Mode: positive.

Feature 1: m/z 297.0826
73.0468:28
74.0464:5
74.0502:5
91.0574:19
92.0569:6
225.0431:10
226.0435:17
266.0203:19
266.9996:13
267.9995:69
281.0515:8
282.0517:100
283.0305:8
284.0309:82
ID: Reads as metal adduct ion. Observed at 2.1 min. Collision energy 35.

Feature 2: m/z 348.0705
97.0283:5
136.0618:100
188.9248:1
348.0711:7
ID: [M+H]+ of C10H14N5O7P; a weak lead is adenosine 5'-monophosphate, Nc1ncnc2c1ncn2C1OC(COP(=O)(O)O)C(O)C1O or something close to it. Observed at 2.1 min. Collision energy 35.
Candidates, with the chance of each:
- adenosine 5'-monophosphate, Nc1ncnc2c1ncn2C1OC(COP(=O)(O)O)C(O)C1O as [M+H]+ 0.39
- 2'-Adenylic acid, Nc1ncnc2c1ncn2C1OC(CO)C(O)C1OP(=O)(O)O as [M+H]+ 0.06
- 3'-AMP, Nc1ncnc2c1ncn2C1OC(CO)C(OP(=O)(O)O)C1O as [M+H]+ 0.04
- Nc1ncnc2c1ncn2C1OC(CO)C(O[P+](O)(O)O)C1O as [M]+ 0.03
- none of these 0.48
Peak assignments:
- 97.0283: C5H5O2+
- 136.0618: C5H6N5+
- 348.0711: precursor

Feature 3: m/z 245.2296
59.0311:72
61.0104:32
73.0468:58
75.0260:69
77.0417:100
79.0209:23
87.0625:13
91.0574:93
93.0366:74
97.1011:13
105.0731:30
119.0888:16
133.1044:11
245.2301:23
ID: Not annotated. Observed at 2.1 min. Collision energy 35.

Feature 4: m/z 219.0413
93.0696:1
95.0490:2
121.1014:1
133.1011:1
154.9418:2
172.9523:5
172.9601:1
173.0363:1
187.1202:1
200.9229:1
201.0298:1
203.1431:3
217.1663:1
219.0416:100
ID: Neutral losses: H2O to 201.0298, CH2O2 to 173.0363. Fragments with one fitting formula: 95.0490 C6H7O+, 93.0696 C7H9+. Observed at 2.1 min. Collision energy 35.

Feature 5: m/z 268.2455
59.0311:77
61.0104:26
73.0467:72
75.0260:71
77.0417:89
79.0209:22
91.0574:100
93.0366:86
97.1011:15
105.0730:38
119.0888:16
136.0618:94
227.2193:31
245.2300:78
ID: No confident match or formula. Observed at 2.1 min. Collision energy 35.

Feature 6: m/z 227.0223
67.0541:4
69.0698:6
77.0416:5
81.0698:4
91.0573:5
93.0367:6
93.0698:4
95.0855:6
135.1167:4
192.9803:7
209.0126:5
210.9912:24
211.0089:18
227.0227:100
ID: Fragments with one fitting formula: 69.0698 C5H9+, 67.0541 C5H7+. The spectrum may be mixed. Observed at 2.1 min. Collision energy 35.

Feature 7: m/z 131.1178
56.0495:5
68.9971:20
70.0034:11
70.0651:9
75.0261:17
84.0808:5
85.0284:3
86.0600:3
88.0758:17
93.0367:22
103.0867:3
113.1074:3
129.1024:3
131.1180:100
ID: Ion formula C6H15N2O+; adduct and structure open. Possibly formed in the source. Observed at 2.1 min. Collision energy 35.

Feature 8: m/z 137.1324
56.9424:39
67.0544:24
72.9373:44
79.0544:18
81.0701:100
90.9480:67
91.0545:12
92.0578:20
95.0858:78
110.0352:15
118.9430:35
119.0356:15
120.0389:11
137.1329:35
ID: Ion formula C10H17+; adduct and structure open. The spectrum may be mixed. Observed at 2.1 min. Collision energy 35.

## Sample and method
Source: Homo sapiens
Instrument: Thermo Orbitrap Fusion Lumos Tribrid
Material: pre-infusion CD19 CAR-T cells
Method: reversed-phase positive mode
Clinical group: leukemia
Sample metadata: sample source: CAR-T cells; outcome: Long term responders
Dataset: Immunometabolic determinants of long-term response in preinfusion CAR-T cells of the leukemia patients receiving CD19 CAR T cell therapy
